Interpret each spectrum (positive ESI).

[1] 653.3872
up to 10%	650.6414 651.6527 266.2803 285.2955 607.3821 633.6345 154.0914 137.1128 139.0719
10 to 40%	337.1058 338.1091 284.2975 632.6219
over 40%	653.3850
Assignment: No confident match or formula. Retention time: 561 s.

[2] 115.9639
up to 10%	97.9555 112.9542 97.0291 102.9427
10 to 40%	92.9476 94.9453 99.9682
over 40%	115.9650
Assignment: Likely inorganic or metal-containing ion. Retention time: 554 s.

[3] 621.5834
10 to 40%	322.3204 283.2639 585.5648 247.2413 [C18H31+] 85.1007 [C6H13+] 97.1005 [C7H13+] 149.1323 [C11H17+] 266.2565 95.0854 [C7H11+] 83.0842 303.3043 [C22H39+] 167.1432 [C11H19O+]
over 40%	321.3166 265.2527 [C18H33O+]
Assignment: Composition C40H77O4+; not identified further. Class: Fatty Acyls. Retention time: 558 s.

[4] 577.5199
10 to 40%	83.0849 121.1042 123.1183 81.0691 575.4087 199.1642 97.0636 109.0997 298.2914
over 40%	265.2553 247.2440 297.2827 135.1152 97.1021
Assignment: Composition C37H69O4+; not identified further. Some main peaks are unassigned, so the spectrum may be mixed. Retention time: 571 s.

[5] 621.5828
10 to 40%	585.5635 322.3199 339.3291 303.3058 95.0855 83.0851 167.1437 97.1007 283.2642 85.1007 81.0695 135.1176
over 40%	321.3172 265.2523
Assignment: Composition C40H77O4+; not identified further. Retention time: 559 s.

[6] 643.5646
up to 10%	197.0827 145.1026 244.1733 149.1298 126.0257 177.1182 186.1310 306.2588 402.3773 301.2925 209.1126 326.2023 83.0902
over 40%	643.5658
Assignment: Composition C40H76NaO4+; not identified further. Another ion of the same compound would help confirm this. Retention time: 563 s.

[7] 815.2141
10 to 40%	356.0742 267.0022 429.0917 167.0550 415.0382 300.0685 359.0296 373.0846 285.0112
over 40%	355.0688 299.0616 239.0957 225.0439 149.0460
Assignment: Likely siloxane background ion. Retention time: 565 s.

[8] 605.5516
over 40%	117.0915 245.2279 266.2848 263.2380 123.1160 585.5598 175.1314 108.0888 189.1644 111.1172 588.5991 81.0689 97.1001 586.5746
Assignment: Best ion formula, uncertain: C39H73O4+. Retention time: 567 s.

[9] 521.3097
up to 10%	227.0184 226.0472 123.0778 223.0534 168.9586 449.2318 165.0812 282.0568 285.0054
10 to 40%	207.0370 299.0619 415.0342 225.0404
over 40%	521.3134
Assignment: No annotation. Retention time: 570 s.

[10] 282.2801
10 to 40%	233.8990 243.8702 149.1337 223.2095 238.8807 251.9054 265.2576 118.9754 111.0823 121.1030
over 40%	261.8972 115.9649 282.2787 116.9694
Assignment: Not annotated. Retention time: 568 s.

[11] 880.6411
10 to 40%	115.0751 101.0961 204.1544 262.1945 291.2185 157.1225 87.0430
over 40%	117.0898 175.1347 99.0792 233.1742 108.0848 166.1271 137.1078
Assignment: Small ions: 115.0751 C6H11O2+, 101.0961 C6H13O+. Retention time: 558 s.

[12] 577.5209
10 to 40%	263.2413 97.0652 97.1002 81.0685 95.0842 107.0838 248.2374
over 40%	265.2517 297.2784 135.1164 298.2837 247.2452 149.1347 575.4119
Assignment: Composition C37H69O4+; not identified further. A better scan would help confirm this. Retention time: 572 s.

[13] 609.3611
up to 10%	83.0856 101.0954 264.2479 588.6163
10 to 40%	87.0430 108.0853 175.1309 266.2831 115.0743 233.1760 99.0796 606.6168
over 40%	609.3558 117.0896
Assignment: Small ions: 101.0954 C6H13O+, 83.0856 C6H11+. Retention time: 569 s.

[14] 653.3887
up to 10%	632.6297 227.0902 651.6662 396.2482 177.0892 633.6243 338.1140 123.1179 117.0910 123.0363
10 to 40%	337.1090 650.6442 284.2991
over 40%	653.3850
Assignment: Best ion formula, uncertain: C35H57O11+. A better scan would help confirm this. Retention time: 569 s.

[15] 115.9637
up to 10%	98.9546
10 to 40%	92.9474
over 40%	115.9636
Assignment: Likely inorganic or metal-containing ion. A better scan would help confirm this. Retention time: 567 s.

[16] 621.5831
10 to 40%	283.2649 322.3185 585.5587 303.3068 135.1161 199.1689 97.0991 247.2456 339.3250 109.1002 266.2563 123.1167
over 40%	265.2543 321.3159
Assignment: Composition C40H77O4+; not identified further. Retention time: 557 s.

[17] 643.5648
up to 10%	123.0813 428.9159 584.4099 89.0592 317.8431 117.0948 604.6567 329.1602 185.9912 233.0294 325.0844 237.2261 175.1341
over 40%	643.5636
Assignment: Best ion formula, uncertain: C40H76NaO4+. Another ion of the same compound would help confirm this. Retention time: 562 s.

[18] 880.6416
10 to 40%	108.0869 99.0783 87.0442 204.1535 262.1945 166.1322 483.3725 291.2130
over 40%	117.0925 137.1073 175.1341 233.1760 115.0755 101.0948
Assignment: Small ions: 137.1073 C8H13N2+, 115.0755 C6H11O2+, 87.0442 C4H7O2+. Retention time: 556 s.

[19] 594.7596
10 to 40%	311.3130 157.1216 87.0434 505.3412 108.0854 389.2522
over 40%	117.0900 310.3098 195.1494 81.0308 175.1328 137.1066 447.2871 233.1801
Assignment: Small ions: 157.1216 C9H17O2+, 137.1066 C8H13N2+, 87.0434 C4H7O2+. Retention time: 558 s.

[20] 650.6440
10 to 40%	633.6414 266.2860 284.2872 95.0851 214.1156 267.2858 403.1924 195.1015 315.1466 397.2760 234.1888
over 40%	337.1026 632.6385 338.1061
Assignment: Composition C42H84NO3+; not identified further. A better scan would help confirm this. Retention time: 553 s.

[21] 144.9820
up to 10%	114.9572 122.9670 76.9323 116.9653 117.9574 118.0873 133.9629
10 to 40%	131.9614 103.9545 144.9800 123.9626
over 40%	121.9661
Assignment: Likely inorganic or metal-containing ion. Retention time: 561 s.

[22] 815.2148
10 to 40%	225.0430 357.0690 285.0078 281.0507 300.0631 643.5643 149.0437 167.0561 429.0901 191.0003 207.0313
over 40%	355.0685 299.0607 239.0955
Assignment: Small ions: 167.0561 C6H7N4O2+. Retention time: 566 s.

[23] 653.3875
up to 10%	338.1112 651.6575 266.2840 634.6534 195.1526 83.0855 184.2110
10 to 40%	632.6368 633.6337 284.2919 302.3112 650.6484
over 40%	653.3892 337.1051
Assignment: Small ions: 83.0855 C6H11+. Retention time: 557 s.

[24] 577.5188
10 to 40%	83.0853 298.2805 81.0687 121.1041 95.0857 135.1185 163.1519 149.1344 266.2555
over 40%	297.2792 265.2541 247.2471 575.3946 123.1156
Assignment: Best ion formula, uncertain: C37H69O4+. Retention time: 570 s.

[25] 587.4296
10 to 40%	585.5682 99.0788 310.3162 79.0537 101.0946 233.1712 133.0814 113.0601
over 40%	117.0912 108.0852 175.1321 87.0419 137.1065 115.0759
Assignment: Small ions: 137.1065 C8H13N2+, 117.0912 C6H13O2+, 79.0537 C6H7+. Retention time: 562 s.

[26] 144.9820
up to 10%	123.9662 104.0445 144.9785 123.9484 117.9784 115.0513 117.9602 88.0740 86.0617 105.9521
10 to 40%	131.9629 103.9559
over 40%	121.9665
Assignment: Likely inorganic or metal-containing ion. Retention time: 564 s.

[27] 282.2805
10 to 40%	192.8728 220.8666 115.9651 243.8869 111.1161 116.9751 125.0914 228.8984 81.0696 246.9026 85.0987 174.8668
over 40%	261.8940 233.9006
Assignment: Small ions: 81.0696 C6H9+. Retention time: 563 s.

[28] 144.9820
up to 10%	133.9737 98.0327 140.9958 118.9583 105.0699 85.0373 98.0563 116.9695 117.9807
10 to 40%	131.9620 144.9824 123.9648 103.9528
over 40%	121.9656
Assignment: Likely inorganic or metal-containing ion. Retention time: 562 s.

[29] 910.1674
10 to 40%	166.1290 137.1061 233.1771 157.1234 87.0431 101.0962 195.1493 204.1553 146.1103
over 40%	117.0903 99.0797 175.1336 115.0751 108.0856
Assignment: Small ions: 117.0903 C6H13O2+, 115.0751 C6H11O2+, 101.0962 C6H13O+, 99.0797 C6H11O+. Retention time: 571 s.

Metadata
Species: Homo sapiens
MS platform: maXis
Material: stool
Extract: 90% EtOH
Treatment: antibiotic use within <1 month
Clinical group: vaginal birth
Title: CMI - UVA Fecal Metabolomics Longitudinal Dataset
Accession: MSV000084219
